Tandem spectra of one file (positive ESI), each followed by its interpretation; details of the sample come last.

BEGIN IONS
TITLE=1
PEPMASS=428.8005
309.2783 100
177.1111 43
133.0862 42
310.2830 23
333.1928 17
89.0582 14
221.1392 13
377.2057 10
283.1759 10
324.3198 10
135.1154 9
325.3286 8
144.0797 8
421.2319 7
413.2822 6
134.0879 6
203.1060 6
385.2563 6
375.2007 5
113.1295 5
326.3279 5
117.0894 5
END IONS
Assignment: By mass alone: 144.0797 C10H10N+, 133.0862 C6H13O3+. It comes off at 447 s.

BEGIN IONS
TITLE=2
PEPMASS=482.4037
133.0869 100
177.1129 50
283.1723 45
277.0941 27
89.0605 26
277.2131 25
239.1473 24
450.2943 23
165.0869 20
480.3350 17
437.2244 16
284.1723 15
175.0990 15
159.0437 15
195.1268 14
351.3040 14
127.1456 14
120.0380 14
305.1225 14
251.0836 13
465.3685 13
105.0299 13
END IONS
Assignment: The ion is C25H56NO7+. This scan alone may not settle the call. It comes off at 447 s.

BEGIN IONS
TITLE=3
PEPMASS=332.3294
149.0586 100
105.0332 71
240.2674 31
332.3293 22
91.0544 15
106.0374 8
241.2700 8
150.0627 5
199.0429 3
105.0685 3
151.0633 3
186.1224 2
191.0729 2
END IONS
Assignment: Ion formula probably C23H42N+. Some main peaks are unassigned, so the spectrum may be mixed. It comes off at 447 s.

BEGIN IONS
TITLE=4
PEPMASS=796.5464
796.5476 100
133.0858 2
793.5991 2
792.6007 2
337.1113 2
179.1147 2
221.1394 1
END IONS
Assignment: Ion formula probably C44H79NO9P+. This scan alone may not settle the call. It comes off at 449 s.

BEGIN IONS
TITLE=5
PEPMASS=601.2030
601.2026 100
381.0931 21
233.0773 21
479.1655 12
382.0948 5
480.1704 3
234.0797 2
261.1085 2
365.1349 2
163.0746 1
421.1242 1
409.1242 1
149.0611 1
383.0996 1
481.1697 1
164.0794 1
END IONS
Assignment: Ion formula probably C32H34NaO10+. This scan alone may not settle the call. It comes off at 450 s.
Annotated peaks: 163.0746 C10H11O2+; 233.0773 C11H14NaO4+; 261.1085 C13H18NaO4+; 365.1349 C20H22NaO5+; 381.0931 C19H18NaO7+; 409.1242 C21H22NaO7+; 421.1242 C22H22NaO7+; 479.1655 C25H28NaO8+; 601.2026 C32H34NaO10+ (precursor)

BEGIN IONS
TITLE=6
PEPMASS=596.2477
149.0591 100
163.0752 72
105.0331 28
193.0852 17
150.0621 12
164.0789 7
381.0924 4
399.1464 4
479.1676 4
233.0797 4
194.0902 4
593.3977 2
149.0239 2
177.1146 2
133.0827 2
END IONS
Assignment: Ion C32H38NO10+, likely [M+NH4]+ of C32H34O10; structure open. It comes off at 451 s.
Annotated peaks: 105.0331 C7H5O+; 149.0591 C9H9O2+; 163.0752 C10H11O2+; 193.0852 C11H13O3+

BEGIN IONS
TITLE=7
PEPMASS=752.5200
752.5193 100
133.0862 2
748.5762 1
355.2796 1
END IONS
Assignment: Ion formula probably C42H75NO8P+. This scan alone may not settle the call. It comes off at 451 s.

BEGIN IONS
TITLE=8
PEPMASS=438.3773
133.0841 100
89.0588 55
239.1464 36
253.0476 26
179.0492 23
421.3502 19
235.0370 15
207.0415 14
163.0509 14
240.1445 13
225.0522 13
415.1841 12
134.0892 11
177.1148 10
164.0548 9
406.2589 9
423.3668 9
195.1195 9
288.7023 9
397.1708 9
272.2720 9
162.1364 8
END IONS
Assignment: Ion C23H52NO6+, likely [M+NH4]+ of C23H48O6; structure open. Some main peaks are unassigned, so the spectrum may be mixed. It comes off at 453 s.

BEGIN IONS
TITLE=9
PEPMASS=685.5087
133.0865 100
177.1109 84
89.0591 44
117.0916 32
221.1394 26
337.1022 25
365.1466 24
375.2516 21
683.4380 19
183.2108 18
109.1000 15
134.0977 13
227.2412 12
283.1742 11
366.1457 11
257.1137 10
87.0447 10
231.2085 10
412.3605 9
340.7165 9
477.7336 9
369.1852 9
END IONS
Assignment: Ion formula probably C35H73O12+. Likely class: Organooxygen compounds. It comes off at 453 s.
Annotated peaks: 87.0447 C4H7O2+; 89.0591 C4H9O2+; 109.1000 C8H13+; 117.0916 C6H13O2+; 133.0865 C6H13O3+; 177.1109 C8H17O4+; 183.2108 C13H27+; 283.1742 C12H27O7+; 375.2516 C23H35O4+
Candidates for C35H72O12 [M+H]+, with the chance of each: 13% CCCCCCCCCCCCCOCCOCCOCCOCCOCCOCCOCCOCCOCCOCCOCCO; 4% CC(C)CCCCCCCCCCOCCOCCOCCOCCOCCOCCOCCOCCOCCOCCOCCO; 83% other

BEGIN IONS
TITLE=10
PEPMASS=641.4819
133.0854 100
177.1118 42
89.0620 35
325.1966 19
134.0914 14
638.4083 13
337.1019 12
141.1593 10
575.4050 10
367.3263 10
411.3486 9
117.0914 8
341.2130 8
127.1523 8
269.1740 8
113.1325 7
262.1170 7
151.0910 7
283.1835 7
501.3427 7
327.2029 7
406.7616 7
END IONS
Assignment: Ion C33H69O11+, likely [M+H]+ of C33H68O11; structure open. Likely class: Organooxygen compounds. It comes off at 456 s.
Annotated peaks: 113.1325 C8H17+; 117.0914 C6H13O2+; 133.0854 C6H13O3+; 177.1118 C8H17O4+; 269.1740 C15H25O4+
Candidates for C33H68O11 [M+H]+, with the chance of each: 20% C13-Alcohol-10-ethoxylate, CCCCCCCCCCCCCOCCOCCOCCOCCOCCOCCOCCOCCOCCOCCO; 80% other

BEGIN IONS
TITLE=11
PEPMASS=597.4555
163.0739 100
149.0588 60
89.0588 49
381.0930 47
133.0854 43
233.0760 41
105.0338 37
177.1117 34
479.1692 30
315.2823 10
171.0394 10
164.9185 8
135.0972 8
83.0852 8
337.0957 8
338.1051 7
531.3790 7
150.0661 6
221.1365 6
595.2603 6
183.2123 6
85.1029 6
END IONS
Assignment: Ion formula probably C31H65O10+. This scan alone may not settle the call. It comes off at 457 s.
Annotated peaks: 83.0852 C6H11+; 89.0588 C4H9O2+; 105.0338 C7H5O+; 133.0854 C6H13O3+; 149.0588 C9H9O2+; 163.0739 C10H11O2+; 177.1117 C8H17O4+

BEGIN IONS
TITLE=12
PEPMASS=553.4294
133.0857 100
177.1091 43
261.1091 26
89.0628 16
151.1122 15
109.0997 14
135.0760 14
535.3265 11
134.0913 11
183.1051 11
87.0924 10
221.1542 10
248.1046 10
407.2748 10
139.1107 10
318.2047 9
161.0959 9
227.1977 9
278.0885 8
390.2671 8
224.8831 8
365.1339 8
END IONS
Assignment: Ion formula probably C29H61O9+. This scan alone may not settle the call. Some main peaks are unassigned, so the spectrum may be mixed. It comes off at 457 s.

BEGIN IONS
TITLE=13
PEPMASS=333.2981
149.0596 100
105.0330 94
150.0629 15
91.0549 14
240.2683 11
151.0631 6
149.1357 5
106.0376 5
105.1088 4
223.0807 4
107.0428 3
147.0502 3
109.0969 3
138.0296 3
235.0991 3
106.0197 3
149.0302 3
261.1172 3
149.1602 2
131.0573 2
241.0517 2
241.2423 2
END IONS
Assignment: Ion formula probably C19H41O4+. This scan alone may not settle the call. It comes off at 459 s.

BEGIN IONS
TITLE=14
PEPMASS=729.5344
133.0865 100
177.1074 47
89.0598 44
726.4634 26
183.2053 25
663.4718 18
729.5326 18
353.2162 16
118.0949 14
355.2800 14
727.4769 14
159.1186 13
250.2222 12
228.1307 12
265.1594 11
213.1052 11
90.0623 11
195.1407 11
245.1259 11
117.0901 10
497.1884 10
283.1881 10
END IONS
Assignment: Ion formula probably C37H77O13+. This scan alone may not settle the call. Some main peaks are unassigned, so the spectrum may be mixed. It comes off at 459 s.

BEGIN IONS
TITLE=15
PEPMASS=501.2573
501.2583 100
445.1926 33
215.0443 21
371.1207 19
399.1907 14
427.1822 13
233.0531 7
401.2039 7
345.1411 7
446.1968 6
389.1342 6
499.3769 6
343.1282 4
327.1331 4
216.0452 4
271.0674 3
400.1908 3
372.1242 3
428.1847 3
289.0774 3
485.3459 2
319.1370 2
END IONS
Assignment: Ranked ion formulas (unconfirmed): C23H43NaO8P+ (score 0.20, explains 72%). It comes off at 460 s.

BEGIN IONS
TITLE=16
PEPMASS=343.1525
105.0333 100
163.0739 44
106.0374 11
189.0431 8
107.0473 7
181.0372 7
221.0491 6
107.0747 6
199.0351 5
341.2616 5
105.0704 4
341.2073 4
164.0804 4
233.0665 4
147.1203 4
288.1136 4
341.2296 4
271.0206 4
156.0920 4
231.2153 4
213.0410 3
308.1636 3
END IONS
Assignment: [M+H]+ of C20H22O5; a weak lead is Di(propylene glycol) dibenzoate, CC(COCC(C)OC(=O)c1ccccc1)OC(=O)c1ccccc1 or something close to it. It comes off at 461 s.
Annotated peaks: 105.0333 C7H5O+; 105.0704 C8H9+
Candidates for C20H22O5 [M+H]+, with the chance of each: 26% Di(propylene glycol) dibenzoate, CC(COCC(C)OC(=O)c1ccccc1)OC(=O)c1ccccc1; 74% other

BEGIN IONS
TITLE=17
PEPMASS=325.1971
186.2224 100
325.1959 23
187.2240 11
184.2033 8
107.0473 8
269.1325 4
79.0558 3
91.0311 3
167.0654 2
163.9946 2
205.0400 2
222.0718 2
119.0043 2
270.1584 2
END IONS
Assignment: The ion is C16H30NaO5+. This ion alone may not settle the call. Some main peaks are unassigned, so the spectrum may be mixed. It comes off at 464 s.

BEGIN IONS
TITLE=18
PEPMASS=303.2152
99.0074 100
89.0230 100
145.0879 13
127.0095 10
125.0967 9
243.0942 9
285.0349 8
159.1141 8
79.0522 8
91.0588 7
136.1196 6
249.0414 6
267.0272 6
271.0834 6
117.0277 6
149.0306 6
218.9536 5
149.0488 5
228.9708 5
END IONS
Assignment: Ion formula probably C16H31O5+. This ion alone may not settle the call. It comes off at 464 s.
Annotated peaks: 89.0230 C3H5O3+; 99.0074 C4H3O3+

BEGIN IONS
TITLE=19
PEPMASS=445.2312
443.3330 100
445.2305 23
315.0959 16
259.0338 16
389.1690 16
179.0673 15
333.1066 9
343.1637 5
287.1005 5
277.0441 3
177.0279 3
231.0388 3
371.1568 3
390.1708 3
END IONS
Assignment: Ion formula probably C20H39NaO7P+. It comes off at 466 s.

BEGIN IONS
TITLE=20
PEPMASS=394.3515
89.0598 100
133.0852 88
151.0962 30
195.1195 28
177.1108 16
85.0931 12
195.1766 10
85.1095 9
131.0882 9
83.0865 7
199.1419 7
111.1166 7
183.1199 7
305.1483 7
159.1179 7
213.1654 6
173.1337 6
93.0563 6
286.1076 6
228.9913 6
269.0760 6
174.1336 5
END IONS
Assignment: Ion formula probably C21H48NO5+. It comes off at 467 s.
Annotated peaks: 111.1166 C8H15+; 151.0962 C6H15O4+
Candidates for C21H44O5 [M+NH4]+, with the chance of each: 20% 2-[2-[2-(2-tridecoxyethoxy)ethoxy]ethoxy]ethanol, CCCCCCCCCCCCCOCCOCCOCCOCCO; 80% other

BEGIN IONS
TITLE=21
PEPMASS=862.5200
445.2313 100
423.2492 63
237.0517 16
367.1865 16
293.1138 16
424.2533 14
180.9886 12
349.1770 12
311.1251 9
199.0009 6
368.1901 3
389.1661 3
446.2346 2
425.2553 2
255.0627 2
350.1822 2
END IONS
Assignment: [2M+NH4]+ of C20H39O7P; best candidate, uncertain: dibutyl 2-dibutoxyphosphorylbutanedioate, CCCCOC(=O)CC(C(=O)OCCCC)P(=O)(OCCCC)OCCCC. This ion alone may not settle the call. It comes off at 467 s.
Annotated peaks: 180.9886 C4H6O6P+; 237.0517 C8H14O6P+; 293.1138 C12H22O6P+; 311.1251 C12H24O7P+; 367.1865 C16H32O7P+; 423.2492 C20H40O7P+; 445.2313 C22H38O7P+

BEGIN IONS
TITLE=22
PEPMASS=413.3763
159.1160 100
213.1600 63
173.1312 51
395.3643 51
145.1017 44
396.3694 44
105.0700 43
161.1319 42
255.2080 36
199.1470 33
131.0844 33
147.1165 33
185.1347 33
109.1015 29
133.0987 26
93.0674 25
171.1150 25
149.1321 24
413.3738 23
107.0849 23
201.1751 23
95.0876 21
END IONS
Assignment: The ion is C29H49O+. It comes off at 468 s.

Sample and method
Organism or sample type: Homo sapiens
Mass spectrometer: maXis
Study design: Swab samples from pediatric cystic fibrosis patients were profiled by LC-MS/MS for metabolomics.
Method: maXis LC-MS/MS
Clinical group: pediatric cystic fibrosis
Dataset: Pediatric CF samples
